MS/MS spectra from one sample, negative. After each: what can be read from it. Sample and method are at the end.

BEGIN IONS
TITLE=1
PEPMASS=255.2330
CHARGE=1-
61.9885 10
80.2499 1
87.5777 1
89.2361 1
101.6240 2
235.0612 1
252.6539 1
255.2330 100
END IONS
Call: Best ion formula, uncertain: C16H31O2-. This scan alone may not settle the call. It comes off at 5.2 min. CE 77.

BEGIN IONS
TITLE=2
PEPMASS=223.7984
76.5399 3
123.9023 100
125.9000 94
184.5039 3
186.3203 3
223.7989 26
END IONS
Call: Reads as inorganic or metal-containing ion. This scan alone may not settle the call. It comes off at 5.2 min. CE 77.

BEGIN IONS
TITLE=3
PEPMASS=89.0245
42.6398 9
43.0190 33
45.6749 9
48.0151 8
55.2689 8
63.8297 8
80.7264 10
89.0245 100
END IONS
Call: Composition C3H5O3-; not identified further. This scan alone may not settle the call. It comes off at 5.2 min. CE 77.

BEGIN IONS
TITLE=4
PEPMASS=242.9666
59.0139 100 C2H3O2-
62.2104 6
148.6714 7
153.0304 62
END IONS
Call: Best ion formula, uncertain: C9H8BrO3-. This scan alone may not settle the call. The spectrum may be mixed. It comes off at 5.2 min. CE 77.

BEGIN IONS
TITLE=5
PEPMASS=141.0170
59.0139 100 C2H3O2- (loss of C2H3NaO2)
END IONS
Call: Best ion formula, uncertain: C4H6NaO4-. Another ion of the same compound would help confirm this. It comes off at 5.2 min. CE 77.

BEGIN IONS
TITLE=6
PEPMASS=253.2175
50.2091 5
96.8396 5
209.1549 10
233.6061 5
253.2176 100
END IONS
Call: Composition C16H29O2-; not identified further. This scan alone may not settle the call. It comes off at 5.2 min. CE 77.

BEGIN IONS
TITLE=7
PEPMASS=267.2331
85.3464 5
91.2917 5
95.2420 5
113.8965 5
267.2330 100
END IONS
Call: Best ion formula, uncertain: C17H31O2-. This scan alone may not settle the call. It comes off at 5.2 min. CE 77.

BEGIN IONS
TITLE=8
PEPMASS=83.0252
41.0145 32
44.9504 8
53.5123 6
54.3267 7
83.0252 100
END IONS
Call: Composition C3H3N2O-; not identified further. It comes off at 5.2 min. CE 77.

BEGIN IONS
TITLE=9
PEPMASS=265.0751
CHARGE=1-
50.0010 9
59.0140 100 C2H3O2-
96.9602 15 HO4S-
177.9463 7
184.9664 9
END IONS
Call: Best ion formula, uncertain: C10H17O6S-. It comes off at 5.2 min. CE 77.

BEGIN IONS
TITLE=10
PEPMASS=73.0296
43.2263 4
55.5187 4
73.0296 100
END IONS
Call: Best ion formula, uncertain: C3H5O2-. This scan alone may not settle the call. It comes off at 5.2 min. CE 77.

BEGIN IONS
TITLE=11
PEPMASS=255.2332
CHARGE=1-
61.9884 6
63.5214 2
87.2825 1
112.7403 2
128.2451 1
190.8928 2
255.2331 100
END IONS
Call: Composition C16H31O2-; not identified further. This scan alone may not settle the call. It comes off at 5.2 min. CE 77.

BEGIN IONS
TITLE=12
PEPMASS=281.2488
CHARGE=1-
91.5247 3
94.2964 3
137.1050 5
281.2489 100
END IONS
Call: Composition C18H33O2-; not identified further. This scan alone may not settle the call. It comes off at 5.2 min. CE 77.

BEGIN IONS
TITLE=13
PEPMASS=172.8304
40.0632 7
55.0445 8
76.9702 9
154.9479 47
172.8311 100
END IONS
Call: Reads as inorganic or metal-containing ion. It comes off at 5.2 min. CE 77.

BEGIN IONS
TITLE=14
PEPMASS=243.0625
58.5254 6
59.0139 100 C2H3O2-
67.4868 7
71.0746 7
153.0309 41 C6H5N2O3- (loss of C3H6O3)
156.2463 6
END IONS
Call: Ion C9H11N2O6-, likely [M-H]- of C9H12N2O6; structure open. The spectrum may be mixed. It comes off at 5.2 min. CE 77.
Chance of each structure for C9H12N2O6 [M-H]-: Pseudouridine, O=c1[nH]cc(C2OC(CO)C(O)C2O)c(=O)[nH]1: 11%; 5-(3,4,5-trihydroxyoxan-2-yl)-1H-pyrimidine-2,4-dione, O=c1[nH]cc(C2OCC(O)C(O)C2O)c(=O)[nH]1: 6%; something else: 83%

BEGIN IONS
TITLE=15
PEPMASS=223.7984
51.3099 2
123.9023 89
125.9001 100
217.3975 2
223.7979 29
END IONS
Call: Reads as inorganic or metal-containing ion. This scan alone may not settle the call. It comes off at 5.2 min. CE 77.

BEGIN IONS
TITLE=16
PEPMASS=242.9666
56.3521 8
59.0139 100 C2H3O2-
153.0310 29
227.0368 7
END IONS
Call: Best ion formula, uncertain: C9H8BrO3-. This scan alone may not settle the call. It comes off at 5.2 min. CE 77.

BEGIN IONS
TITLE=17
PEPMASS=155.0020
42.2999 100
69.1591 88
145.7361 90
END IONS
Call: Best ion formula, uncertain: C3H7O5S-. Another ion of the same compound would help confirm this. Some main peaks are unassigned, so the spectrum may be mixed. It comes off at 5.2 min. CE 77.

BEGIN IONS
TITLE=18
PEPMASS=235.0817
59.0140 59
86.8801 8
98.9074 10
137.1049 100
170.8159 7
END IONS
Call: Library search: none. No confident formula. Neutral losses: H3PO4 to 137.1049. It comes off at 5.2 min. CE 77.

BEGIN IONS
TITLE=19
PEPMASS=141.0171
59.0139 100 C2H3O2- (loss of C2H3NaO2)
END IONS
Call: Best ion formula, uncertain: C4H6NaO4-. Another ion of the same compound would help confirm this. It comes off at 5.2 min. CE 77.

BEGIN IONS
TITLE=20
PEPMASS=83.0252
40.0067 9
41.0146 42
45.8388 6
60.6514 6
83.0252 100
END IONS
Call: Ion C3H3N2O-, likely [M-H]- of C3H4N2O; structure open. It comes off at 5.2 min. CE 77.
Chance of each structure for C3H4N2O [M-H]-: N-cyanoacetamide, CC(=O)NC#N: 45%; something else: 55%

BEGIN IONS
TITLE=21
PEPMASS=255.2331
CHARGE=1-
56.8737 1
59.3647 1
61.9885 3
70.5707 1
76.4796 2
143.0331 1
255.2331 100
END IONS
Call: Composition C16H31O2-; not identified further. This scan alone may not settle the call. It comes off at 5.3 min. CE 77.

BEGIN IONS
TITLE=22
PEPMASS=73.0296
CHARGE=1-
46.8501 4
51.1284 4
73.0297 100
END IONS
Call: Composition C3H5O2-; not identified further. This scan alone may not settle the call. It comes off at 5.3 min. CE 77.

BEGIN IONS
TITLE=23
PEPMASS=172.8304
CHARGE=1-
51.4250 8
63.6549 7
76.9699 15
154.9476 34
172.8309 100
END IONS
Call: Reads as inorganic or metal-containing ion. This scan alone may not settle the call. It comes off at 5.3 min. CE 77.

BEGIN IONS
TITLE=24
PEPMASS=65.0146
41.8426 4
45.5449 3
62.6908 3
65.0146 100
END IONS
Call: Best ion formula, uncertain: C3HN2-. This scan alone may not settle the call. It comes off at 5.3 min. CE 77.

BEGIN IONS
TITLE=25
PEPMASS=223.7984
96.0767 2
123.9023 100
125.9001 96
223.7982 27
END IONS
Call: Reads as inorganic or metal-containing ion. This scan alone may not settle the call. It comes off at 5.3 min. CE 77.

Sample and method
Sample origin: Escherichia coli
Acquired on: Thermo Orbitrap Exploris 240
Time: 2 h
Dose: 4x MIC
Strain: clinical isolate
Material: bacterial cell pellet
Project: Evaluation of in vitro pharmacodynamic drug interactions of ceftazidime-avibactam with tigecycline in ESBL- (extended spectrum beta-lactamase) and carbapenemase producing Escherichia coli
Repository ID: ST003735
